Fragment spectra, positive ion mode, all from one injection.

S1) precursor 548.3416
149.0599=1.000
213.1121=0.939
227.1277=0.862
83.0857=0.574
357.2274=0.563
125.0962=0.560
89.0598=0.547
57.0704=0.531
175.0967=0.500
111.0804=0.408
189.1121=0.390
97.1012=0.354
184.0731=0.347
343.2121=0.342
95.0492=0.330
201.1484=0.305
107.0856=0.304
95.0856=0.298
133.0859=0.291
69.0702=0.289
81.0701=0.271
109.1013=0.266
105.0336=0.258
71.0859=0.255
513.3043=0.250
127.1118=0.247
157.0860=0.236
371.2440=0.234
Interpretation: Neutral losses: H2O + NH3 to 513.3043. Candidate ion formulas, none certain: C27H50NO10+ 0.58. Assuming C27H50NO10+: fragment formulas: 513.3043 C27H45O9+, 371.2440 C20H35O6+, 357.2274 C19H33O6+, 343.2121 C18H31O6+, 227.1277 C12H19O4+, 213.1121 C11H17O4+, 201.1484 C11H21O3+, 189.1121 C9H17O4+, 175.0967 C8H15O4+, 157.0860 C8H13O3+, 149.0599 C9H9O2+, 133.0859 C6H13O3+, 127.1118 C8H15O+, 125.0962 C8H13O+, 111.0804 C7H11O+, 109.1013 C8H13+, 107.0856 C8H11+, 105.0336 C7H5O+, 97.1012 C7H13+, 95.0856 C7H11+, 95.0492 C6H7O+, 89.0598 C4H9O2+, 83.0857 C6H11+, 81.0701 C6H9+, 71.0859 C5H11+, 69.0702 C5H9+, 57.0704 C4H9+. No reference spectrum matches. It comes off at 4.1 min.

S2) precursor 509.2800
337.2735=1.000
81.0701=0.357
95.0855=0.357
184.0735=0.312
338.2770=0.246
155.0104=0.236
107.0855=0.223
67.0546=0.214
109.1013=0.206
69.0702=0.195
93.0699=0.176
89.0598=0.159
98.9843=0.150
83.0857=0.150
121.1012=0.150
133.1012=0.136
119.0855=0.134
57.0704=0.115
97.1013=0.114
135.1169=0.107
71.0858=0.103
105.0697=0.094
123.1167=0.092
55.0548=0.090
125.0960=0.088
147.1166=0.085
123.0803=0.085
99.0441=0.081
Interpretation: Fragments with one fitting formula: 147.1166 C11H15+, 135.1169 C10H15+, 133.1012 C10H13+, 123.1167 C9H15+, 121.1012 C9H13+, 119.0855 C9H11+, 109.1013 C8H13+, 107.0855 C8H11+, 105.0697 C8H9+, 97.1013 C7H13+, 95.0855 C7H11+, 93.0699 C7H9+, 89.0598 C4H9O2+, 83.0857 C6H11+, 81.0701 C6H9+, 71.0858 C5H11+, 69.0702 C5H9+, 67.0546 C5H7+, 57.0704 C4H9+, 55.0548 C4H7+. No confident formula. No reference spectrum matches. It comes off at 4.1 min.

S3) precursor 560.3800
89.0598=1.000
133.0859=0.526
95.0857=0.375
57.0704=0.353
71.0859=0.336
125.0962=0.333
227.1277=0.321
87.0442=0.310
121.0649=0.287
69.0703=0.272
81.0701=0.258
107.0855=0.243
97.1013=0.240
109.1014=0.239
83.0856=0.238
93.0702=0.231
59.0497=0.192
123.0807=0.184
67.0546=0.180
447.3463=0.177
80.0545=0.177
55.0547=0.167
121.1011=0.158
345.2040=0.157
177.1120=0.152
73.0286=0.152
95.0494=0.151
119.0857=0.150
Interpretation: Best ion formula, uncertain: C29H54NO9+. It comes off at 4.1 min.
Peak assignments: 447.3463 C28H47O4+; 227.1277 C12H19O4+; 177.1120 C8H17O4+; 133.0859 C6H13O3+; 125.0962 C8H13O+; 123.0807 C8H11O+; 121.1011 C9H13+; 121.0649 C8H9O+; 119.0857 C9H11+; 109.1014 C8H13+; 107.0855 C8H11+; 97.1013 C7H13+; 95.0857 C7H11+; 95.0494 C6H7O+; 93.0702 C7H9+; 89.0598 C4H9O2+; 87.0442 C4H7O2+; 83.0856 C6H11+; 81.0701 C6H9+; 73.0286 C3H5O2+; 71.0859 C5H11+; 69.0703 C5H9+; 67.0546 C5H7+; 59.0497 C3H7O+; 57.0704 C4H9+; 55.0547 C4H7+

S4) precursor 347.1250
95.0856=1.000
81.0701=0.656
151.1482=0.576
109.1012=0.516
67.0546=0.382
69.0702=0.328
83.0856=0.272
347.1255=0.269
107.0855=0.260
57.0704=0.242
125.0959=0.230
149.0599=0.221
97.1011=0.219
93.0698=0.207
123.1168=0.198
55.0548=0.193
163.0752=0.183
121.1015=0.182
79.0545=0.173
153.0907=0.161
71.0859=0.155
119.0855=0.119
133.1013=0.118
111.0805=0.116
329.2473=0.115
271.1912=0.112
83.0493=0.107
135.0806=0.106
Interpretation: Best ion formula, uncertain: C20H20NaO4+. Another ion of the same compound would help confirm this. It comes off at 4.2 min.
Peak assignments: 347.1255 precursor; 163.0752 C10H11O2+; 153.0907 C9H13O2+; 149.0599 C9H9O2+; 135.0806 C9H11O+; 133.1013 C10H13+; 125.0959 C8H13O+; 123.1168 C9H15+; 121.1015 C9H13+; 119.0855 C9H11+; 111.0805 C7H11O+; 109.1012 C8H13+; 107.0855 C8H11+; 97.1011 C7H13+; 95.0856 C7H11+; 93.0698 C7H9+; 83.0856 C6H11+; 83.0493 C5H7O+; 81.0701 C6H9+; 79.0545 C6H7+; 71.0859 C5H11+; 69.0702 C5H9+; 67.0546 C5H7+; 57.0704 C4H9+; 55.0548 C4H7+

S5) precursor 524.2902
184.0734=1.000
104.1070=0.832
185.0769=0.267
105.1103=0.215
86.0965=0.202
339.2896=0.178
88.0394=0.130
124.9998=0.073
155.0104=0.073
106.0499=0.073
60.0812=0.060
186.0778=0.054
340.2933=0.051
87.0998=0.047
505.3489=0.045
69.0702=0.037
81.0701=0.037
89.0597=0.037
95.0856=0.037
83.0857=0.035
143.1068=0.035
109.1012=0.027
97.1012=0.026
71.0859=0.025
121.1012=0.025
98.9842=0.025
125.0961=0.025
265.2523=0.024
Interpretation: Fragments with one fitting formula: 106.0499 C3H8NO3+, 104.1070 C5H14NO+, 88.0394 C3H6NO2+, 86.0965 C5H12N+, 60.0812 C3H10N+. No confident formula. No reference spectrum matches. It comes off at 4.2 min.

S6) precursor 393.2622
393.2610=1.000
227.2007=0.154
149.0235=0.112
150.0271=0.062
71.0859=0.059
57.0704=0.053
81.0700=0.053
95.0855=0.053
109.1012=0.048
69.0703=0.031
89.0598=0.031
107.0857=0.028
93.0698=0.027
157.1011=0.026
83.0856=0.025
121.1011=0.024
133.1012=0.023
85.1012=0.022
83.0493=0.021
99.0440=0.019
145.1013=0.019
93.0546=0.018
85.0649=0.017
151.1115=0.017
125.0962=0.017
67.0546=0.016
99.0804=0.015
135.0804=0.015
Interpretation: Ion C21H38NaO5+, likely [M+Na]+ of C21H38O5; structure open. It comes off at 4.2 min.
Peak assignments: 393.2610 precursor; 227.2007 C14H27O2+; 157.1011 C12H13+; 151.1115 C10H15O+; 145.1013 C11H13+; 135.0804 C9H11O+; 133.1012 C10H13+; 125.0962 C8H13O+; 121.1011 C9H13+; 109.1012 C8H13+; 107.0857 C8H11+; 99.0804 C6H11O+; 99.0440 C5H7O2+; 95.0855 C7H11+; 93.0698 C7H9+; 93.0546 C3H9O3+; 85.1012 C6H13+; 85.0649 C5H9O+; 83.0856 C6H11+; 83.0493 C5H7O+; 81.0700 C6H9+; 71.0859 C5H11+; 69.0703 C5H9+; 67.0546 C5H7+; 57.0704 C4H9+

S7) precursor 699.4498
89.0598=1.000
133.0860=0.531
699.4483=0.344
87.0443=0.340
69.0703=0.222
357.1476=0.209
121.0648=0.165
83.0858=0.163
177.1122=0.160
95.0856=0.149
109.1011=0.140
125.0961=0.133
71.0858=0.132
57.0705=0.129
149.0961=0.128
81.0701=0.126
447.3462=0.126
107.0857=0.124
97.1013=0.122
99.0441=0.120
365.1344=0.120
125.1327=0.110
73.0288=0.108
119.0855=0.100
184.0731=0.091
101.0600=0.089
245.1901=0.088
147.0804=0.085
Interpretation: Fragments with one fitting formula: 133.0860 C6H13O3+, 125.1327 C9H17+, 119.0855 C9H11+, 109.1011 C8H13+, 107.0857 C8H11+, 101.0600 C5H9O2+, 97.1013 C7H13+, 95.0856 C7H11+, 89.0598 C4H9O2+, 87.0443 C4H7O2+, 83.0858 C6H11+, 81.0701 C6H9+, 73.0288 C3H5O2+, 71.0858 C5H11+, 69.0703 C5H9+, 57.0705 C4H9+. Candidate ion formulas, none certain: C38H67O9S+ 0.09; C41H63O9+ 0.09. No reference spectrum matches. It comes off at 4.2 min.

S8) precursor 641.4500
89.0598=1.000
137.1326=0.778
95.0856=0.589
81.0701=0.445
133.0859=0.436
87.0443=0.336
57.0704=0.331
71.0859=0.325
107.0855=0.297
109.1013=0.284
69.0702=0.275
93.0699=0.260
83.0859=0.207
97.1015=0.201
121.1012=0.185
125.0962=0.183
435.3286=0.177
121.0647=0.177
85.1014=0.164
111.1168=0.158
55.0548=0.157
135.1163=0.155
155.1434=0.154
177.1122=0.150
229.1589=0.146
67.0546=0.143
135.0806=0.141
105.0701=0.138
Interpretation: Fragments with one fitting formula: 155.1434 C10H19O+, 137.1326 C10H17+, 135.1163 C10H15+, 135.0806 C9H11O+, 121.1012 C9H13+, 111.1168 C8H15+, 109.1013 C8H13+, 107.0855 C8H11+, 105.0701 C8H9+, 97.1015 C7H13+, 95.0856 C7H11+, 93.0699 C7H9+, 89.0598 C4H9O2+, 87.0443 C4H7O2+, 85.1014 C6H13+, 83.0859 C6H11+, 81.0701 C6H9+, 71.0859 C5H11+, 69.0702 C5H9+, 67.0546 C5H7+, 57.0704 C4H9+, 55.0548 C4H7+. Candidate ion formulas, none certain: C32H65O12+ 0.22. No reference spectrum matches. It comes off at 4.2 min.

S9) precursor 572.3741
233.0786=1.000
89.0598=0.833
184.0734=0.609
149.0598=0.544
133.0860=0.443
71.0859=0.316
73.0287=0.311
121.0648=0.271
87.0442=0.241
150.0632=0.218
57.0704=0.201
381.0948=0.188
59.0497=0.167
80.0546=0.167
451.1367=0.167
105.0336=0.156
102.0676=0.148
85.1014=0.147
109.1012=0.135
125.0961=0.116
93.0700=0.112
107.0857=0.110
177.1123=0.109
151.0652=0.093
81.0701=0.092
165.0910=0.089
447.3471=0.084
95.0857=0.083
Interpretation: Best ion formula, uncertain: C30H55NO7P+. A better scan would help confirm this. It comes off at 4.2 min.
Peak assignments: 447.3471 C28H47O4+; 233.0786 C6H18O7P+; 184.0734 C5H15NO4P+; 165.0910 C10H13O2+; 149.0598 C9H9O2+; 125.0961 C8H13O+; 121.0648 C8H9O+; 109.1012 C8H13+; 107.0857 C8H11+; 105.0336 C7H5O+; 95.0857 C7H11+; 93.0700 C7H9+; 87.0442 C4H7O2+; 85.1014 C6H13+; 81.0701 C6H9+; 73.0287 C3H5O2+; 71.0859 C5H11+; 59.0497 C3H7O+; 57.0704 C4H9+

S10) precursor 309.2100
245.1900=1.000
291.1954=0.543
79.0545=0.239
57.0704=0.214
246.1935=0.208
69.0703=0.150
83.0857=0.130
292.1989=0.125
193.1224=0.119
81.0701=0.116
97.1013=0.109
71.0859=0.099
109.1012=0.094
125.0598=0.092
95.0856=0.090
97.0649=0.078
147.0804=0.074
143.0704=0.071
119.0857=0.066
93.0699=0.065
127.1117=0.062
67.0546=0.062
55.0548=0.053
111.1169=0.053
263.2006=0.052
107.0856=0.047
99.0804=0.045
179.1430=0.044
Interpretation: Fragments with one fitting formula: 119.0857 C9H11+, 111.1169 C8H15+, 109.1012 C8H13+, 97.1013 C7H13+, 97.0649 C6H9O+, 95.0856 C7H11+, 93.0699 C7H9+, 83.0857 C6H11+, 81.0701 C6H9+, 79.0545 C6H7+, 71.0859 C5H11+, 69.0703 C5H9+, 67.0546 C5H7+, 57.0704 C4H9+, 55.0548 C4H7+. No confident formula. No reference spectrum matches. It comes off at 4.2 min.

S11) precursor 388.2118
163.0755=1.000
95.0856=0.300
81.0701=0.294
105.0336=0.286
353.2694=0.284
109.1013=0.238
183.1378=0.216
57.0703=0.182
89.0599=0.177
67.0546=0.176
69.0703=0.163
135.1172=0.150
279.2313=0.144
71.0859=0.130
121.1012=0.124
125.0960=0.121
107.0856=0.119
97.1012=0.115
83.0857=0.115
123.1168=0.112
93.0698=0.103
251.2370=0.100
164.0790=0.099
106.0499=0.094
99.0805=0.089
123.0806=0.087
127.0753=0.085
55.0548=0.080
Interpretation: Best ion formula, uncertain: C22H30NO5+. It comes off at 4.2 min.
Peak assignments: 183.1378 C11H19O2+; 163.0755 C10H11O2+; 135.1172 C10H15+; 127.0753 C7H11O2+; 125.0960 C8H13O+; 123.1168 C9H15+; 123.0806 C8H11O+; 121.1012 C9H13+; 109.1013 C8H13+; 107.0856 C8H11+; 106.0499 C3H8NO3+; 105.0336 C7H5O+; 99.0805 C6H11O+; 97.1012 C7H13+; 95.0856 C7H11+; 93.0698 C7H9+; 83.0857 C6H11+; 81.0701 C6H9+; 71.0859 C5H11+; 69.0703 C5H9+; 67.0546 C5H7+; 57.0703 C4H9+; 55.0548 C4H7+

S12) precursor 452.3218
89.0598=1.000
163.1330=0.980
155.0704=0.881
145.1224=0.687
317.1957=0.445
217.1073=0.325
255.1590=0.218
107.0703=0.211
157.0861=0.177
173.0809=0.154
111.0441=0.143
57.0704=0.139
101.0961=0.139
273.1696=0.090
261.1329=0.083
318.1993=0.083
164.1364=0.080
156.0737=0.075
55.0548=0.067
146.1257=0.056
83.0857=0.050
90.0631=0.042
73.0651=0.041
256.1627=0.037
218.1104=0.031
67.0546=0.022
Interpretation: [M+NH4]+ of C22H42O8, probably Bis[2-(2-butoxyethoxy)ethyl] hexandioate, CCCCOCCOCCOC(=O)CCCCC(=O)OCCOCCOCCCC. It comes off at 4.2 min.
Possible structures for C22H42O8 [M+NH4]+ (probability): Bis[2-(2-butoxyethoxy)ethyl] hexandioate, CCCCOCCOCCOC(=O)CCCCC(=O)OCCOCCOCCCC, p=0.71; bis[2-(2-butoxyethoxy)ethyl] 2-propylpropanedioate, CCCCOCCOCCOC(=O)C(CCC)C(=O)OCCOCCOCCCC, p=0.03; other, p=0.26
Peak assignments: 217.1073 C10H17O5+; 173.0809 C8H13O4+; 163.1330 C8H19O3+; 157.0861 C8H13O3+; 155.0704 C8H11O3+; 145.1224 C8H17O2+; 111.0441 C6H7O2+; 107.0703 C4H11O3+; 101.0961 C6H13O+; 89.0598 C4H9O2+; 83.0857 C6H11+; 73.0651 C4H9O+; 57.0704 C4H9+; 55.0548 C4H7+

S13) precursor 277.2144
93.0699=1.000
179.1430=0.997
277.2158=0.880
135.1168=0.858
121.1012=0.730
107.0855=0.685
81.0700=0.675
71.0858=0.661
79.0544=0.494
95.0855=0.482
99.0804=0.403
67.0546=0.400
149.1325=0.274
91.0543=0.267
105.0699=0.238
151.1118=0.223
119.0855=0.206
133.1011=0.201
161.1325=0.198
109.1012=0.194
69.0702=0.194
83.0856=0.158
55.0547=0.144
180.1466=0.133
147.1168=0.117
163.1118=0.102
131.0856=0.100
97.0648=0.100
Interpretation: Best ion formula, uncertain: C16H30NaO2+. Another ion of the same compound would help confirm this. It comes off at 4.2 min.
Peak assignments: 277.2158 precursor; 179.1430 C12H19O+ loss of C4H11NaO; 151.1118 C10H15O+; 149.1325 C11H17+; 147.1168 C11H15+; 135.1168 C10H15+; 133.1011 C10H13+; 121.1012 C9H13+; 119.0855 C9H11+; 109.1012 C8H13+; 107.0855 C8H11+; 105.0699 C8H9+; 99.0804 C6H11O+; 97.0648 C6H9O+; 95.0855 C7H11+; 93.0699 C7H9+; 91.0543 C7H7+; 83.0856 C6H11+; 81.0700 C6H9+; 79.0544 C6H7+; 71.0858 C5H11+; 69.0702 C5H9+; 67.0546 C5H7+; 55.0547 C4H7+

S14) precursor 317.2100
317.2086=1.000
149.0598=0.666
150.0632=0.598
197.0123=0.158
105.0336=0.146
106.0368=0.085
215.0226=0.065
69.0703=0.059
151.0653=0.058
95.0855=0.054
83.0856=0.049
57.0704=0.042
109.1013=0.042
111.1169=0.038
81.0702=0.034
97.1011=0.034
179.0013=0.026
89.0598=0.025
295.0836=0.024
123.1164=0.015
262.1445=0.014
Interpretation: Fragments with one fitting formula: 111.1169 C8H15+, 109.1013 C8H13+, 97.1011 C7H13+, 95.0855 C7H11+, 83.0856 C6H11+, 81.0702 C6H9+, 69.0703 C5H9+, 57.0704 C4H9+. No confident formula. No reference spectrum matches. It comes off at 4.3 min.

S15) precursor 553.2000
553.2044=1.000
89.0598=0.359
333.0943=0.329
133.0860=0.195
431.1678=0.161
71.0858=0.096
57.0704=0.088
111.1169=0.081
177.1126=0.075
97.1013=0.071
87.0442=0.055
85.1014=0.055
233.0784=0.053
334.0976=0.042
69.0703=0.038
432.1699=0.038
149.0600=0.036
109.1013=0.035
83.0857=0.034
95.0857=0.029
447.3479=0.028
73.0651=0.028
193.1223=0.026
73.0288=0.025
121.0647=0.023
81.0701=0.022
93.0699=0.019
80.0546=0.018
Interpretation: Fragments with one fitting formula: 111.1169 C8H15+, 109.1013 C8H13+, 97.1013 C7H13+, 95.0857 C7H11+, 93.0699 C7H9+, 89.0598 C4H9O2+, 87.0442 C4H7O2+, 85.1014 C6H13+, 83.0857 C6H11+, 81.0701 C6H9+, 73.0651 C4H9O+, 73.0288 C3H5O2+, 71.0858 C5H11+, 69.0703 C5H9+, 57.0704 C4H9+. No confident formula. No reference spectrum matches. It comes off at 4.3 min.

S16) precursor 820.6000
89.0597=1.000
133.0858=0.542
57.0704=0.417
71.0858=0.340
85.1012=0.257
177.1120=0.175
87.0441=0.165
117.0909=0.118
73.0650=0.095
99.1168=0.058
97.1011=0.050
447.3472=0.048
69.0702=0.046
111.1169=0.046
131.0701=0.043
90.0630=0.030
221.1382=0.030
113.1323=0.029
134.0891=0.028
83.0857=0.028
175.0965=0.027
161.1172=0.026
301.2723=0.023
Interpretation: Ion C40H86NO15+, likely [M+NH4]+ of C40H82O15; structure open. It comes off at 4.3 min.
Possible structures for C40H82O15 [M+NH4]+ (probability): CCCCCCCCCCCCOCCOCCOCCOCCOCCOCCOCCOCCOCCOCCOCCOCCOCCOCCO, p=0.42; other, p=0.58
Peak assignments: 447.3472 C28H47O4+; 177.1120 C8H17O4+; 133.0858 C6H13O3+; 131.0701 C6H11O3+; 117.0909 C6H13O2+; 111.1169 C8H15+; 99.1168 C7H15+; 97.1011 C7H13+; 89.0597 C4H9O2+; 87.0441 C4H7O2+; 85.1012 C6H13+; 73.0650 C4H9O+; 71.0858 C5H11+; 69.0702 C5H9+; 57.0704 C4H9+

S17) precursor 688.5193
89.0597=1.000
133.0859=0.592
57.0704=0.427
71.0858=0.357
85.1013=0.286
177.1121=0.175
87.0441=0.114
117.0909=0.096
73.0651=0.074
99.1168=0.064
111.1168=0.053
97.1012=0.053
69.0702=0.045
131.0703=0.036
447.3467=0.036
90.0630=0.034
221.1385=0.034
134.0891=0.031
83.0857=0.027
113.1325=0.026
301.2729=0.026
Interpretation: [M+NH4]+ of C34H70O12; a weak lead is CCCCCCCCCCCCOCCOCCOCCOCCOCCOCCOCCOCCOCCOCCOCCO or something close to it. Likely class: Organooxygen compounds. It comes off at 4.4 min.
Possible structures for C34H70O12 [M+NH4]+ (probability): CCCCCCCCCCCCOCCOCCOCCOCCOCCOCCOCCOCCOCCOCCOCCO, p=0.57; other, p=0.43
Peak assignments: 177.1121 C8H17O4+; 133.0859 C6H13O3+; 117.0909 C6H13O2+; 111.1168 C8H15+; 99.1168 C7H15+; 97.1012 C7H13+; 89.0597 C4H9O2+; 87.0441 C4H7O2+; 85.1013 C6H13+; 73.0651 C4H9O+; 71.0858 C5H11+; 69.0702 C5H9+; 57.0704 C4H9+

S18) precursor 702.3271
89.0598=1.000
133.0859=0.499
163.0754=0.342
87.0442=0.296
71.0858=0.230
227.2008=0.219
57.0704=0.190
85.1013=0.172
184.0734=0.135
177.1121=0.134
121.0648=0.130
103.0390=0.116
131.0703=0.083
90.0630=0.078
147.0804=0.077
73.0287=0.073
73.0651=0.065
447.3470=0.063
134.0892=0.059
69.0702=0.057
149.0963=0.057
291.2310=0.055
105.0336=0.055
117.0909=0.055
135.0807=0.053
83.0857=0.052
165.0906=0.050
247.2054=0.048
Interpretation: Best ion formula, uncertain: C40H48NO10+. Another ion of the same compound would help confirm this. It comes off at 4.4 min.
Peak assignments: 291.2310 C19H31O2+; 247.2054 C17H27O+; 227.2008 C14H27O2+; 184.0734 C9H12O4+•; 165.0906 C10H13O2+; 163.0754 C10H11O2+; 149.0963 C10H13O+; 147.0804 C10H11O+; 135.0807 C9H11O+; 131.0703 C6H11O3+; 121.0648 C8H9O+; 117.0909 C6H13O2+; 105.0336 C7H5O+; 103.0390 C4H7O3+; 87.0442 C4H7O2+; 85.1013 C6H13+; 83.0857 C6H11+; 73.0651 C4H9O+; 73.0287 C3H5O2+; 71.0858 C5H11+; 69.0702 C5H9+; 57.0704 C4H9+

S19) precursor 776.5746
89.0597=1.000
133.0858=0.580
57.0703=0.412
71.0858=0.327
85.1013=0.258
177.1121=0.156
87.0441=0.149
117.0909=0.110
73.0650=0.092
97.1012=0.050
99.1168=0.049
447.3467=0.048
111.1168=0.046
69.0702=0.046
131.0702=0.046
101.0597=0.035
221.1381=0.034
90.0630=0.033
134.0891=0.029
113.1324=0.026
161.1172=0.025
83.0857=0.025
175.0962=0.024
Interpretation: Ion C38H82NO14+, likely [M+NH4]+ of C38H78O14; structure open. Likely class: Organooxygen compounds. It comes off at 4.4 min.
Possible structures for C38H78O14 [M+NH4]+ (probability): CCCCCCCCCCCCOCCOCCOCCOCCOCCOCCOCCOCCOCCOCCOCCOCCOCCO, p=0.30; other, p=0.70
Peak assignments: 177.1121 C8H17O4+; 133.0858 C6H13O3+; 131.0702 C6H11O3+; 117.0909 C6H13O2+; 111.1168 C8H15+; 99.1168 C7H15+; 97.1012 C7H13+; 89.0597 C4H9O2+; 87.0441 C4H7O2+; 85.1013 C6H13+; 73.0650 C4H9O+; 71.0858 C5H11+; 69.0702 C5H9+; 57.0703 C4H9+

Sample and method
Organism: Homo sapiens
Instrument: Q Exactive
Study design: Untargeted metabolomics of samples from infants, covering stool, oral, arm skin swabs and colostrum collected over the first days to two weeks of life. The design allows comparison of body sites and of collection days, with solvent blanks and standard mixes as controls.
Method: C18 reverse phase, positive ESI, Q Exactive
Material: oral cavity swab
Extract: ethanol-water (9:1)
Time: day 3
